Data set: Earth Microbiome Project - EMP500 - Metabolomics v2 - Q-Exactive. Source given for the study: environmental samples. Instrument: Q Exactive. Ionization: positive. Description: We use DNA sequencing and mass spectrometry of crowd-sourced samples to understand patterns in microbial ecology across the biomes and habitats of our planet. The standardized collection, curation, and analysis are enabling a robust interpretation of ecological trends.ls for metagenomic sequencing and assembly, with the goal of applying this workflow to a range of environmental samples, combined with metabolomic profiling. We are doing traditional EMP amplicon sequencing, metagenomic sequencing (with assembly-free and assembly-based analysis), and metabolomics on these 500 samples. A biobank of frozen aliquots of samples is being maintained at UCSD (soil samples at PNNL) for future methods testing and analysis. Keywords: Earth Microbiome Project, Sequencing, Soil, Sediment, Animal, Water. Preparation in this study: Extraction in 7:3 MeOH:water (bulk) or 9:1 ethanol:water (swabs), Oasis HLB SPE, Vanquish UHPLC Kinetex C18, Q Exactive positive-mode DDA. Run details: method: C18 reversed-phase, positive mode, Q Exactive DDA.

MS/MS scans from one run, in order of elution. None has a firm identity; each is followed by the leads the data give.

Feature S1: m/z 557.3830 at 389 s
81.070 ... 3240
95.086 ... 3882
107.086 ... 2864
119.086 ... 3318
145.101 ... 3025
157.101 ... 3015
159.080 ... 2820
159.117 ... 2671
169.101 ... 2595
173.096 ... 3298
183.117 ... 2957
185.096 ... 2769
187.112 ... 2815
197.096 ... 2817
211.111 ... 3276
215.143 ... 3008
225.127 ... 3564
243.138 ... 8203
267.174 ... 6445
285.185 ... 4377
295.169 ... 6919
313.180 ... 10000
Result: Ion formula probably C34H53O6+.
Assigned peaks: 81.070 C6H9+; 95.086 C7H11+; 107.086 C8H11+; 119.086 C9H11+; 157.101 C12H13+; 159.080 C11H11O+; 169.101 C13H13+; 173.096 C12H13O+; 183.117 C14H15+; 185.096 C13H13O+; 187.112 C13H15O+; 197.096 C14H13O+; 211.111 C15H15O+; 215.143 C15H19O+; 225.127 C16H17O+; 243.138 C16H19O2+; 267.174 C19H23O+; 285.185 C19H25O2+; 295.169 C20H23O2+; 313.180 C20H25O3+

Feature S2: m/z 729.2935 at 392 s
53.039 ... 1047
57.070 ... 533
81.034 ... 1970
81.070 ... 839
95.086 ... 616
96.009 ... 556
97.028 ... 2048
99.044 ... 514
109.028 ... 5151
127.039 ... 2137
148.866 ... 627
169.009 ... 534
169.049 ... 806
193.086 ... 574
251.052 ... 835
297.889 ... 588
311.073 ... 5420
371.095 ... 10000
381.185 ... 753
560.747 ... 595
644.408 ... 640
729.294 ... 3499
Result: Ion C32H50NaO17+, likely [M+Na]+ of C32H50O17; structure open. This ion alone may not settle the call.
Assigned peaks: 53.039 C4H5+; 57.070 C4H9+; 81.034 C5H5O+; 81.070 C6H9+; 95.086 C7H11+; 97.028 C5H5O2+; 99.044 C5H7O2+; 109.028 C6H5O2+; 127.039 C6H7O3+; 169.049 C8H9O4+; 193.086 C11H13O3+; 251.052 C10H12NaO6+; 311.073 C12H16NaO8+; 371.095 C14H20NaO10+; 381.185 C27H25O2+; 729.294 precursor

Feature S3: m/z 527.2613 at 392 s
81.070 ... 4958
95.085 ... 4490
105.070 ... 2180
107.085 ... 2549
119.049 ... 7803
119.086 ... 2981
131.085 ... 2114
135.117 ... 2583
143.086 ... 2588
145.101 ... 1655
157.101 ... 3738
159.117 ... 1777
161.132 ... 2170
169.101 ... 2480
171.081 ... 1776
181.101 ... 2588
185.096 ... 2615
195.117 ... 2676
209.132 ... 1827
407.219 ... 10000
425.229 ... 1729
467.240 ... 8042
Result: Precursor loses C2H4O2 to 467.240. Ranked ion formulas (unconfirmed): C23H44O11P+ (100% of fragment height); C28H40NaO8+ (100% of fragment height). The first would be C23H43O11P as [M+H]+. If C23H44O11P+: assigned ions: 467.240 C21H40O9P+, 425.229 C19H38O8P+, 407.219 C19H36O7P+, 209.132 C16H17+, 195.117 C15H15+, 185.096 C13H13O+, 181.101 C14H13+, 171.081 C12H11O+, 169.101 C13H13+, 161.132 C12H17+, 157.101 C12H13+, 143.086 C11H11+, 131.085 C10H11+, 119.086 C9H11+, 119.049 C8H7O+, 107.085 C8H11+, 105.070 C8H9+, 95.085 C7H11+, 81.070 C6H9+. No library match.

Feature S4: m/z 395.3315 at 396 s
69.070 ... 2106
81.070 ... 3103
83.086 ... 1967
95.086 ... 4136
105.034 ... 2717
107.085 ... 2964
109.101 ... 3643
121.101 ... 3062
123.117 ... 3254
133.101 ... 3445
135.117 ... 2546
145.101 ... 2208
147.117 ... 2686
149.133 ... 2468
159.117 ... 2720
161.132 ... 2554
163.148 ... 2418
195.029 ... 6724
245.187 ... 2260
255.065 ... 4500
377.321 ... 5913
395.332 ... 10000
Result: Ion formula probably C28H43O+. Class: Steroids and steroid derivatives.
Assigned peaks: 69.070 C5H9+; 81.070 C6H9+; 83.086 C6H11+; 95.086 C7H11+; 105.034 C7H5O+; 107.085 C8H11+; 109.101 C8H13+; 123.117 C9H15+; 147.117 C11H15+; 149.133 C11H17+; 161.132 C12H17+; 163.148 C12H19+; 377.321 C28H41+; 395.332 precursor

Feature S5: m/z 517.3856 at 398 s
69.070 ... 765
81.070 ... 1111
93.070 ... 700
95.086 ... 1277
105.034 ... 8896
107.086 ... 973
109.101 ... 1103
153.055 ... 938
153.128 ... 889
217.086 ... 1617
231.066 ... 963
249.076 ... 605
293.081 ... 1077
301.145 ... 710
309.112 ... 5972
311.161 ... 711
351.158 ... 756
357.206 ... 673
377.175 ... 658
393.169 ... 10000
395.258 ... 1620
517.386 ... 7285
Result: Fragments with one fitting formula: 153.128 C10H17O+, 153.055 C8H9O3+, 109.101 C8H13+, 107.086 C8H11+, 95.086 C7H11+, 93.070 C7H9+, 81.070 C6H9+, 69.070 C5H9+. No formula scored well. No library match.

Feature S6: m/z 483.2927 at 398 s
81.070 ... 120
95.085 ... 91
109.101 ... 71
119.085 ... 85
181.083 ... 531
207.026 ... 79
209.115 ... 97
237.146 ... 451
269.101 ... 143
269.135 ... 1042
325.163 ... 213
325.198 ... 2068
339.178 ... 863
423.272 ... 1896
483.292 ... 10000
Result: Ion C24H44NaO8+, likely [M+Na]+ of C24H44O8; structure open. A better scan would help confirm this.
Assigned peaks: 81.070 C6H9+; 95.085 C7H11+; 119.085 C9H11+; 181.083 C8H14NaO3+; 209.115 C10H18NaO3+; 237.146 C12H22NaO3+; 269.135 C12H22NaO5+; 325.163 C15H26NaO6+; 325.198 C16H30NaO5+; 339.178 C16H28NaO6+; 423.272 C22H40NaO6+; 483.292 precursor

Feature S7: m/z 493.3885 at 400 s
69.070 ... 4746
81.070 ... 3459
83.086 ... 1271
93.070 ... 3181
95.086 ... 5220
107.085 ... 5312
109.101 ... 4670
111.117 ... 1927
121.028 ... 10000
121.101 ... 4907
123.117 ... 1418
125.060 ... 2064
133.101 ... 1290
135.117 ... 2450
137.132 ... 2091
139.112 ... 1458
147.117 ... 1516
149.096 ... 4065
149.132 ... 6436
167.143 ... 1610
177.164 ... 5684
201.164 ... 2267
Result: Ion C30H53O5+, likely [M+H]+ of C30H52O5; structure open.
Assigned peaks: 69.070 C5H9+; 81.070 C6H9+; 83.086 C6H11+; 93.070 C7H9+; 95.086 C7H11+; 107.085 C8H11+; 109.101 C8H13+; 111.117 C8H15+; 121.028 C7H5O2+; 123.117 C9H15+; 125.060 C7H9O2+; 137.132 C10H17+; 139.112 C9H15O+; 147.117 C11H15+; 149.096 C10H13O+; 149.132 C11H17+; 167.143 C11H19O+; 177.164 C13H21+; 201.164 C15H21+

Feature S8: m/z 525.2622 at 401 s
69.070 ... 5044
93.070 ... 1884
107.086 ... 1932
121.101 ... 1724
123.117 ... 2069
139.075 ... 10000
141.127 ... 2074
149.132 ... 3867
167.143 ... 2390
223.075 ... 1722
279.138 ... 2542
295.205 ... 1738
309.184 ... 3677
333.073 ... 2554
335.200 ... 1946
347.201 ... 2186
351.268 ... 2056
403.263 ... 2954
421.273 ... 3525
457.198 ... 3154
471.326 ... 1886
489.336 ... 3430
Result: Fragments with one fitting formula: 167.143 C11H19O+, 149.132 C11H17+, 141.127 C9H17O+, 123.117 C9H15+, 107.086 C8H11+, 93.070 C7H9+, 69.070 C5H9+. No formula scored well. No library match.

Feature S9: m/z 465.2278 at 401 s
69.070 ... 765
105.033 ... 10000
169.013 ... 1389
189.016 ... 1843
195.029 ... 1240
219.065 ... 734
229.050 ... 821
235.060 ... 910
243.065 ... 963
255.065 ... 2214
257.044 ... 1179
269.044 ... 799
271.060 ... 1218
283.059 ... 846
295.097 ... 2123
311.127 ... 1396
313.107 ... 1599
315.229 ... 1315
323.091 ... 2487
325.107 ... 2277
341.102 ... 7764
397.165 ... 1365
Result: Ion C28H33O6+, likely [M+H]+ of C28H32O6; structure open.
Assigned peaks: 69.070 C5H9+; 105.033 C7H5O+; 169.013 C7H5O5+; 195.029 C9H7O5+; 219.065 C12H11O4+; 229.050 C13H9O4+; 235.060 C12H11O5+; 243.065 C14H11O4+; 255.065 C15H11O4+; 257.044 C14H9O5+; 269.044 C15H9O5+; 271.060 C15H11O5+; 283.059 C16H11O5+; 295.097 C18H15O4+; 311.127 C19H19O4+; 313.107 C18H17O5+; 323.091 C19H15O5+; 325.107 C19H17O5+; 341.102 C19H17O6+; 397.165 C23H25O6+

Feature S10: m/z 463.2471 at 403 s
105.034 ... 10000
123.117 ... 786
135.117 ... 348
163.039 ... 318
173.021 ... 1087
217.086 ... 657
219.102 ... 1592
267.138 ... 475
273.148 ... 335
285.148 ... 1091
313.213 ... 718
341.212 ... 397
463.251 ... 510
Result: Ion formula probably C27H36NaO5+. This ion alone may not settle the call.
Assigned peaks: 105.034 C7H5O+; 123.117 C9H15+; 173.021 C8H6NaO3+; 217.086 C13H13O3+; 219.102 C13H15O3+; 267.138 C18H19O2+; 285.148 C18H21O3+; 313.213 C19H30NaO2+; 463.251 precursor

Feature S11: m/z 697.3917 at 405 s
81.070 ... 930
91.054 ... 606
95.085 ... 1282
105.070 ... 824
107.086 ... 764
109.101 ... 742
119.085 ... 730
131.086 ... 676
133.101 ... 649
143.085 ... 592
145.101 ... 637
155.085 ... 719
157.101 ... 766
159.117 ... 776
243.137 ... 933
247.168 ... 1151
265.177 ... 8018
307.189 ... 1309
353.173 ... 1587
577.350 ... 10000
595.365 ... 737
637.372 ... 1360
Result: Ion formula probably C38H58NaO10+.
Assigned peaks: 81.070 C6H9+; 91.054 C7H7+; 95.085 C7H11+; 105.070 C8H9+; 107.086 C8H11+; 109.101 C8H13+; 119.085 C9H11+; 131.086 C10H11+; 143.085 C11H11+; 155.085 C12H11+; 157.101 C12H13+; 243.137 C16H19O2+; 247.168 C14H24NaO2+; 265.177 C14H26NaO3+; 307.189 C16H28NaO4+; 353.173 C20H26NaO4+; 577.350 C34H50NaO6+; 637.372 C36H54NaO8+
Ranked candidates for C38H58O10 [M+Na]+: Coprinacin B, CC(=O)OC1CC2(CO)C(C(C)C(CC=C(C)C)OC(C)=O)C(O)CC2(C)C2=C1C1(C)CCC(OC(C)=O)C(C)(C)C1CC2OC(C)=O, p=0.07; CC(=O)OCC1CC(C)(C)CC2C1C(OC(C)=O)CC1(C)C3(C)CCC4C(C)(CC5OCC4(COC(C)=O)C5OC(C)=O)C3CCC21O, p=0.04; not listed, p=0.89

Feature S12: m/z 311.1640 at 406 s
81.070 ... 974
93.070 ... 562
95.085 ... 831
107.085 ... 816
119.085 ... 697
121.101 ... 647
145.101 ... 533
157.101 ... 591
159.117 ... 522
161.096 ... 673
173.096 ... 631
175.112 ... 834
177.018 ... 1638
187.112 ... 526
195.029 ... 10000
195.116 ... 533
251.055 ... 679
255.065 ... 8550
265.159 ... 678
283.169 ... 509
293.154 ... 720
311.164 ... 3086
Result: Fragments with one fitting formula: 157.101 C12H13+, 119.085 C9H11+, 107.085 C8H11+, 95.085 C7H11+, 93.070 C7H9+, 81.070 C6H9+. No formula scored well. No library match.

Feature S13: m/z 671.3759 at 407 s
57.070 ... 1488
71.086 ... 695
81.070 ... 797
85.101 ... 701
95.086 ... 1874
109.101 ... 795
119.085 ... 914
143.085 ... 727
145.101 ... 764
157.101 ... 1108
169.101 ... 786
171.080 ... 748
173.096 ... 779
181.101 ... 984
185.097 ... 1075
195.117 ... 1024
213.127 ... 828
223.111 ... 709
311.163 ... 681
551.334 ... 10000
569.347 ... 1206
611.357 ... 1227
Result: Ion formula probably C36H56NaO10+.
Assigned peaks: 57.070 C4H9+; 71.086 C5H11+; 81.070 C6H9+; 85.101 C6H13+; 95.086 C7H11+; 109.101 C8H13+; 119.085 C9H11+; 143.085 C11H11+; 157.101 C12H13+; 169.101 C13H13+; 171.080 C12H11O+; 173.096 C12H13O+; 181.101 C14H13+; 185.097 C13H13O+; 195.117 C15H15+; 213.127 C15H17O+; 223.111 C16H15O+; 311.163 C20H23O3+; 551.334 C32H48NaO6+
Ranked candidates for C36H56O10 [M+Na]+: CC(=O)OC1CC2OC(=O)CC3C(CCC4(C)C(C(C)C(OC(C)=O)C(OC(C)=O)C(C)C(C)C)CCC34)C2(C)CC1OC(C)=O, p=0.05; COC(=O)CCC(C)C1CCC2C3C(OC(C)=O)CC4CC5(CCC4(C)C3CC(OC(C)=O)C12C)OOC1(CCCCC1C)OO5, p=0.04; CC(=O)OC1CC2C3(C)C(OC(C)=O)CC(OC(C)=O)C(C)(C)C3CCC2(C)C2(C(=O)O)CCC(C3(C)CCC(C(C)(C)O)O3)C12 (in silico), p=0.04; not listed, p=0.87

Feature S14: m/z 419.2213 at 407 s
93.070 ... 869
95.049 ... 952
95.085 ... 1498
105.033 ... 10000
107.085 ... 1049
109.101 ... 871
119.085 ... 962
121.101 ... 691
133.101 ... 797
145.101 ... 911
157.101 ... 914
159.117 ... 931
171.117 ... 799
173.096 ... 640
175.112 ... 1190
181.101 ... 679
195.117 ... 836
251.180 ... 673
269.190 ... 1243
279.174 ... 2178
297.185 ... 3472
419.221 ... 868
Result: Ion C27H31O4+, likely [M+H]+ of C27H30O4; structure open.
Assigned peaks: 93.070 C7H9+; 95.049 C6H7O+; 95.085 C7H11+; 105.033 C7H5O+; 107.085 C8H11+; 109.101 C8H13+; 119.085 C9H11+; 157.101 C12H13+; 171.117 C13H15+; 173.096 C12H13O+; 175.112 C12H15O+; 181.101 C14H13+; 195.117 C15H15+; 251.180 C19H23+; 269.190 C19H25O+; 279.174 C20H23O+; 297.185 C20H25O2+; 419.221 precursor

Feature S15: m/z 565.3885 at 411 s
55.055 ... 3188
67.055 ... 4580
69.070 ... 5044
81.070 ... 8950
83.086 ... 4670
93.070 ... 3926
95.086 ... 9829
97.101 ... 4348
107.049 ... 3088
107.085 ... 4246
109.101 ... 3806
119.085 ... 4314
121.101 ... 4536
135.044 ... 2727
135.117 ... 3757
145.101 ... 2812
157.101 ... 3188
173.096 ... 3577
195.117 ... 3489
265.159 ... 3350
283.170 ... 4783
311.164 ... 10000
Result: Ranked ion formulas (unconfirmed): C36H53O5+ (100% of fragment height). If C36H53O5+: peaks explained: 311.164 C20H23O3+, 283.170 C19H23O2+, 265.159 C19H21O+, 195.117 C15H15+, 173.096 C12H13O+, 157.101 C12H13+, 135.044 C8H7O2+, 119.085 C9H11+, 109.101 C8H13+, 107.085 C8H11+, 107.049 C7H7O+, 97.101 C7H13+, 95.086 C7H11+, 93.070 C7H9+, 83.086 C6H11+, 81.070 C6H9+, 69.070 C5H9+, 67.055 C5H7+, 55.055 C4H7+. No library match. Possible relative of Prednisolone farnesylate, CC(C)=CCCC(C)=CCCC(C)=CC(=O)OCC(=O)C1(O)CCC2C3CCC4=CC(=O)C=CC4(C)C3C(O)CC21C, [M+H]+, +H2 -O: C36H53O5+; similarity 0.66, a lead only.

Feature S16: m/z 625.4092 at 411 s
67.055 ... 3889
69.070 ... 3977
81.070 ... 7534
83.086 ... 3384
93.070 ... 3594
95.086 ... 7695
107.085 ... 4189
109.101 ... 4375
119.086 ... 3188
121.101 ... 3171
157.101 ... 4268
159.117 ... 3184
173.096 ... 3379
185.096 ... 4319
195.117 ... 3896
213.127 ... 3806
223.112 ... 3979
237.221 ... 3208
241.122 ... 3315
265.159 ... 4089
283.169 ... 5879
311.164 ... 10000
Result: Ranked ion formulas (unconfirmed): C38H57O7+ (100% of fragment height). The first would be C38H56O7 as [M+H]+. If C38H57O7+: main product ions: 311.164 C20H23O3+, 283.169 C19H23O2+, 265.159 C19H21O+, 241.122 C16H17O2+, 237.221 C16H29O+, 223.112 C16H15O+, 213.127 C15H17O+, 195.117 C15H15+, 185.096 C13H13O+, 173.096 C12H13O+, 157.101 C12H13+, 119.086 C9H11+, 109.101 C8H13+, 107.085 C8H11+, 95.086 C7H11+, 93.070 C7H9+, 83.086 C6H11+, 81.070 C6H9+, 69.070 C5H9+, 67.055 C5H7+. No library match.

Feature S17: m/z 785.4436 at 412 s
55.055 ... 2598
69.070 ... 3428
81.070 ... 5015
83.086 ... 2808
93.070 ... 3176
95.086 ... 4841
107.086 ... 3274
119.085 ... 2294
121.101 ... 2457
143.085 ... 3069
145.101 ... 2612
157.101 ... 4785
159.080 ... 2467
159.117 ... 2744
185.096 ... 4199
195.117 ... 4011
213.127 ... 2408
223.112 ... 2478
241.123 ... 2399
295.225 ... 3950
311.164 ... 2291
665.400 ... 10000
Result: Fragments with one fitting formula: 157.101 C12H13+, 143.085 C11H11+, 119.085 C9H11+, 107.086 C8H11+, 95.086 C7H11+, 93.070 C7H9+, 83.086 C6H11+, 81.070 C6H9+, 69.070 C5H9+. No formula scored well. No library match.

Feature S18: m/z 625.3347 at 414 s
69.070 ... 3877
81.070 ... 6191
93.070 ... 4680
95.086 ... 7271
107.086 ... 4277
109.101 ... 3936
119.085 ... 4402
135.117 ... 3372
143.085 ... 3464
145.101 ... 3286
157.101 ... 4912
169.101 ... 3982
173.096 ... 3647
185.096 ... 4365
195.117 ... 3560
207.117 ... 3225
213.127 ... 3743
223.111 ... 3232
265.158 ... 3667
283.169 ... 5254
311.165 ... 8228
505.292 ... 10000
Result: Fragments with one fitting formula: 169.101 C13H13+, 157.101 C12H13+, 143.085 C11H11+, 119.085 C9H11+, 109.101 C8H13+, 107.086 C8H11+, 95.086 C7H11+, 93.070 C7H9+, 81.070 C6H9+, 69.070 C5H9+. Ranked ion formulas (unconfirmed): C29H54O12P+ (100% of fragment height); C34H50NaO9+ (100% of fragment height). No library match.

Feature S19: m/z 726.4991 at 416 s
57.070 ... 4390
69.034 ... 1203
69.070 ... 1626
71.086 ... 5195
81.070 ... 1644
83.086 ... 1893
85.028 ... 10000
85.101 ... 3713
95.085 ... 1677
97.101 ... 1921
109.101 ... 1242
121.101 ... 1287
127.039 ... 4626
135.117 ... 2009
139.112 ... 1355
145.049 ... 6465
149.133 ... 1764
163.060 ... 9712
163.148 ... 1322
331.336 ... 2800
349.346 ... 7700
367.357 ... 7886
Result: Fragments with one fitting formula: 163.148 C12H19+, 163.060 C6H11O5+, 149.133 C11H17+, 145.049 C6H9O4+, 139.112 C9H15O+, 127.039 C6H7O3+, 109.101 C8H13+, 97.101 C7H13+, 95.085 C7H11+, 85.101 C6H13+, 85.028 C4H5O2+, 83.086 C6H11+, 81.070 C6H9+, 71.086 C5H11+, 69.070 C5H9+, 69.034 C4H5O+, 57.070 C4H9+. No formula scored well. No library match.

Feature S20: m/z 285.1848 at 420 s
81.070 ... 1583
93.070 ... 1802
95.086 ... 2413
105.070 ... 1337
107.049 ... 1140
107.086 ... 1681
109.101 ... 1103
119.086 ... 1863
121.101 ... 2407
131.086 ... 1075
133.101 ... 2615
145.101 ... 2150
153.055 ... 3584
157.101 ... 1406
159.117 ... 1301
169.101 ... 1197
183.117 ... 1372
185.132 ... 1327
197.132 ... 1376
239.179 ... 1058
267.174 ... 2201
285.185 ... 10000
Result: The ion is C19H25O2+.
Assigned peaks: 81.070 C6H9+; 93.070 C7H9+; 95.086 C7H11+; 105.070 C8H9+; 107.049 C7H7O+; 107.086 C8H11+; 109.101 C8H13+; 119.086 C9H11+; 131.086 C10H11+; 157.101 C12H13+; 169.101 C13H13+; 183.117 C14H15+; 185.132 C14H17+; 197.132 C15H17+; 239.179 C18H23+; 267.174 C19H23O+; 285.185 precursor
Ranked candidates for C19H26O3 [M+H-H2O]+: formestane, CC12CCC3C(CCC4=C(O)C(=O)CCC43C)C1CCC2=O, p=0.17; CC(C)C1=C2C3CCC(=CO)C(=O)C3(C)CCC2(C=O)CC1, p=0.10; C=C1CC(=O)C=CC2(O)OC(C1)C1C(=C)CCC(C(C)C)C12, p=0.06; CC1=CC2C(=O)C(C)CC2(O)C(=O)C=CC2C(CC1)C2(C)C, p=0.04; not listed, p=0.63

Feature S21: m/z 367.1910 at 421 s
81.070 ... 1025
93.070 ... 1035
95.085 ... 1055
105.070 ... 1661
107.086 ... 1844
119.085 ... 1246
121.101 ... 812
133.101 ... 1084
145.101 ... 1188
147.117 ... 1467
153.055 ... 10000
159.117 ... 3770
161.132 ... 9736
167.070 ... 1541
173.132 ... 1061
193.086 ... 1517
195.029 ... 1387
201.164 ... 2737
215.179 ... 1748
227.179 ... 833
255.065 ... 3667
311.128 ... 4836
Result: Ion formula probably C23H27O4+.
Assigned peaks: 81.070 C6H9+; 93.070 C7H9+; 95.085 C7H11+; 105.070 C8H9+; 107.086 C8H11+; 119.085 C9H11+; 147.117 C11H15+; 153.055 C8H9O3+; 161.132 C12H17+; 167.070 C9H11O3+; 173.132 C13H17+; 193.086 C11H13O3+; 201.164 C15H21+; 215.179 C16H23+; 227.179 C17H23+; 255.065 C15H11O4+; 311.128 C19H19O4+
Ranked candidates for C23H26O4 [M+H]+: Clusiaphenone B, CC(C)=CCc1c(O)c(CC=C(C)C)c(O)c(C(=O)c2ccccc2)c1O, p=0.13; not listed, p=0.87

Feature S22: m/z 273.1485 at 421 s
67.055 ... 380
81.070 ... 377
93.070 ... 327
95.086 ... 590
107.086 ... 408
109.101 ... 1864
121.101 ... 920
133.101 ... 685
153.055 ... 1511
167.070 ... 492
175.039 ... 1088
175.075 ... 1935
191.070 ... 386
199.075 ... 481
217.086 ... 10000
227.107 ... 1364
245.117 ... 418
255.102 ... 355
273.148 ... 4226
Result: The ion is C17H21O3+. A better scan would help confirm this.
Assigned peaks: 95.086 C7H11+; 107.086 C8H11+; 109.101 C8H13+; 153.055 C8H9O3+; 167.070 C9H11O3+; 175.039 C10H7O3+; 175.075 C11H11O2+; 199.075 C13H11O2+; 217.086 C13H13O3+; 227.107 C15H15O2+; 245.117 C15H17O3+; 273.148 precursor
